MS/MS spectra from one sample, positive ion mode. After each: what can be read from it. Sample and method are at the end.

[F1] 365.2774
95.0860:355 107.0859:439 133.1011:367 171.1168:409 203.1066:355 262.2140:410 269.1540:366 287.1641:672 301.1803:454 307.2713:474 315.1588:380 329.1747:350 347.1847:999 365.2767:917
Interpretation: Ion formula probably C19H38N2NaO3+. This scan alone may not settle the call. Observed at 8.6 min.

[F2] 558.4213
95.0495:32 97.0651:43[C6H9O+] 99.0807:57[C6H11O+] 101.0965:32 104.1073:65 107.0861:37 115.0755:119[C6H11O2+] 117.0912:999[C6H13O2+] 119.0858:38 123.0806:32 155.0705:32 175.1329:404[C9H19O3+] 184.0730:90 233.1746:141[C12H25O4+]
Interpretation: Tentatively PPG (9), CC(O)COC(C)COC(C)COC(C)COC(C)COC(C)COC(C)COC(C)COC(C)CO (C27H56O10, [M+NH4]+). Class: Organooxygen compounds. Observed at 8.4 min.
Possible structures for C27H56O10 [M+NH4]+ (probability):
PPG (9), CC(O)COC(C)COC(C)COC(C)COC(C)COC(C)COC(C)COC(C)COC(C)CO (0.64)
not listed (0.36)

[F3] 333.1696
157.1012:342[C12H13+] 171.1169:346[C13H15+] 213.1272:350[C15H17O+] 227.1435:353[C16H19O+] 255.1379:372[C17H19O2+] 269.1537:350[C18H21O2+] 273.1490:375[C17H21O3+] 273.1811:312 287.1646:391[C18H23O3+] 297.1484:451 297.1851:325 315.1589:662 315.1958:629 333.1693:999[C19H25O5+ (precursor)]
Interpretation: The ion is C19H25O5+. Observed at 8.5 min.

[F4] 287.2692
157.1013:84 171.1169:83 185.1328:61 187.1116:85 199.1125:66 226.2166:999[C14H28NO+] 227.1439:90 231.1012:87 241.1589:126 245.1538:75 269.1188:64 269.1540:120 270.2430:133[C16H32NO2+] 287.2698:191[C16H35N2O2+ (precursor)]
Interpretation: Ion formula probably C16H35N2O2+. This spectrum alone may not be enough to confirm it. Observed at 8.3 min.
Possible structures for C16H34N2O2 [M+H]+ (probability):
N-[2-(2-hydroxyethylamino)ethyl]dodecanamide, CCCCCCCCCCCC(=O)NCCNCCO (0.25)
not listed (0.75)

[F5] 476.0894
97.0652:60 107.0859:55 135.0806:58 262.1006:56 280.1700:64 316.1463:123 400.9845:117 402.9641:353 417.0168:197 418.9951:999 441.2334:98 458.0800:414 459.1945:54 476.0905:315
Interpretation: Precursor loses H2O to 458.0800, C3H9N to 417.0168. Small ions: 135.0806 C9H11O+, 107.0859 C8H11+, 97.0652 C6H9O+. No formula scored well. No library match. Observed at 8.5 min.

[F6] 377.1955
95.0861:340[C7H11+] 109.1017:324[C8H13+] 171.1169:362[C13H15+] 197.1329:300[C15H17+] 239.1439:341[C17H19O+] 243.1375:337 253.1590:323[C18H21O+] 271.1681:332 299.1648:477[C19H23O3+] 313.1801:350[C20H25O3+] 341.1765:326[C21H25O4+] 345.1704:390[C20H25O5+] 359.1848:666 377.1953:999[C21H29O6+ (precursor)]
Interpretation: C21H29O6+; most likely C21H28O6 as [M+H]+. No structure assigned. Class: Prenol lipids. Observed at 8.6 min.
Possible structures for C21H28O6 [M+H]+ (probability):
picrasin B, COC1=C(C)C2CC(=O)OC3CC4C(C)CC(O)C(=O)C4(C)C(C1=O)C32C (0.21)
COC1CC(C)C2CC3OC(=O)CC4C(C)=C(O)C(=O)C(C2(C)C1=O)C34C (in silico) (0.06)
not listed (0.73)

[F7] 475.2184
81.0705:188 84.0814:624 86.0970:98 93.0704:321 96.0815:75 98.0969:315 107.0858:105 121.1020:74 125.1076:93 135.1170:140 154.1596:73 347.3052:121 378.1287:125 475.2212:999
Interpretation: Small ions: 154.1596 C10H20N+, 135.1170 C10H15+, 125.1076 C7H13N2+, 121.1020 C9H13+, 107.0858 C8H11+, 98.0969 C6H12N+, 96.0815 C6H10N+, 93.0704 C7H9+, 86.0970 C5H12N+, 84.0814 C5H10N+, 81.0705 C6H9+. Possible markers: 86.0970 (leucine or isoleucine immonium), 84.0814 (lysine or pipecolate immonium). Tentative formulas, best first: C23H31N4O7+ 0.17. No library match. Observed at 8.7 min.

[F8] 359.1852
81.0705:171[C6H9+] 95.0860:168[C7H11+] 107.0861:168[C8H11+] 109.1014:195[C8H13+] 119.0855:206[C9H11+] 173.0964:205 183.1172:192[C14H15+] 211.1129:170[C15H15O+] 256.2271:503 281.1536:236[C19H21O2+] 299.1647:281[C19H23O3+] 313.1801:253[C20H25O3+] 341.1750:345[C21H25O4+] 359.1852:999[C21H27O5+ (precursor)]
Interpretation: The ion is C21H27O5+. Observed at 8.4 min.

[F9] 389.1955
119.0857:173[C9H11+] 133.1015:152[C10H13+] 157.1015:178[C12H13+] 161.0966:149[C11H13O+] 171.1168:200[C13H15+] 197.1325:156[C15H17+] 209.1329:168[C16H17+] 227.1433:154[C16H19O+] 251.1424:174 269.1538:154[C18H21O2+] 325.1798:179 343.1901:181 371.1838:316 389.1955:999[C22H29O6+ (precursor)]
Interpretation: The ion is C22H29O6+. Observed at 8.5 min.

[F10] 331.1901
107.0860:180[C8H11+] 135.0806:249[C9H11O+] 145.1016:144[C11H13+] 153.0914:158[C9H13O2+] 177.0341:330 183.1173:149[C14H15+] 253.1233:161[C17H17O2+] 257.9501:999 267.1753:144[C19H23O+] 271.1331:155[C17H19O3+] 271.1693:203[C18H23O2+] 285.1853:259[C19H25O2+] 313.1799:376[C20H25O3+] 331.1902:690[C20H27O4+ (precursor)]
Interpretation: The ion is C20H27O4+. Observed at 8.8 min.

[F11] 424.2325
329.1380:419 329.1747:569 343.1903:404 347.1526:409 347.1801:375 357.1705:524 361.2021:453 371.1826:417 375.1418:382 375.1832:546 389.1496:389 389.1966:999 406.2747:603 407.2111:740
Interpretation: The ion is C22H34NO7+. This scan alone may not settle the call. Observed at 8.4 min.

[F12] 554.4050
81.0705:385[C6H9+] 95.0860:174[C7H11+] 107.0857:77[C8H11+] 112.1122:91[C7H14N+] 121.1013:86[C9H13+] 156.1020:141[C8H14NO2+] 238.1805:91[C14H24NO2+] 276.2685:291[C19H34N+] 279.2797:324 312.2178:104[C17H30NO4+] 444.3488:71[C28H46NO3+] 518.3831:165 536.3945:213[C31H54NO6+] 554.4059:999[C31H56NO7+ (precursor)]
Interpretation: Ion formula probably C31H56NO7+. Observed at 8.4 min.

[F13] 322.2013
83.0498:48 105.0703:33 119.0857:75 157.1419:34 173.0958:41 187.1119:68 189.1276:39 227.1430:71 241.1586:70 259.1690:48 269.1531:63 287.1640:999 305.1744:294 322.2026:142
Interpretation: C18H28NO4+; most likely C18H24O4 as [M+NH4]+. No structure assigned. Observed at 8.4 min.

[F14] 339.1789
105.0705:135[C8H9+] 107.0859:149[C8H11+] 121.1014:176[C9H13+] 133.1016:155[C10H13+] 145.1013:141[C11H13+] 159.1171:181[C12H15+] 173.0961:147 177.0916:143[C11H13O2+] 229.1226:133[C15H17O2+] 261.1487:195[C16H21O3+] 275.1660:148[C17H23O3+] 303.1968:136 321.1733:133 339.1802:999[C18H27O6+ (precursor)]
Interpretation: Ion formula probably C18H27O6+. Observed at 8.5 min.

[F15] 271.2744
81.0705:11 95.0860:25 109.1017:28 119.0859:12 181.1216:14 183.1169:12 183.1743:18 197.1340:13 225.1276:12 225.1638:11 240.2323:999[C15H30NO+] 253.1229:12 254.2480:130[C16H32NO+] 271.2744:311[C16H35N2O+ (precursor)]
Interpretation: Tentatively N-[3-(methylamino)propyl]dodecanamide, CCCCCCCCCCCC(=O)NCCCNC or a related isomer (C16H34N2O, [M+H]+). Observed at 8.6 min.
Possible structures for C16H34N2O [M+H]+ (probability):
N-[3-(methylamino)propyl]dodecanamide, CCCCCCCCCCCC(=O)NCCCNC (0.67)
not listed (0.33)

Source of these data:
Source given for the study: environmental samples
MS platform: Q Exactive
Preparation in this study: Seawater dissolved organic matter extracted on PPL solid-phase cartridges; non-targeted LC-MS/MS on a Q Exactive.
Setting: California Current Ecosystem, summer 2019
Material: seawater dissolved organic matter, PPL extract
Extract: PPL solid-phase extraction
Project: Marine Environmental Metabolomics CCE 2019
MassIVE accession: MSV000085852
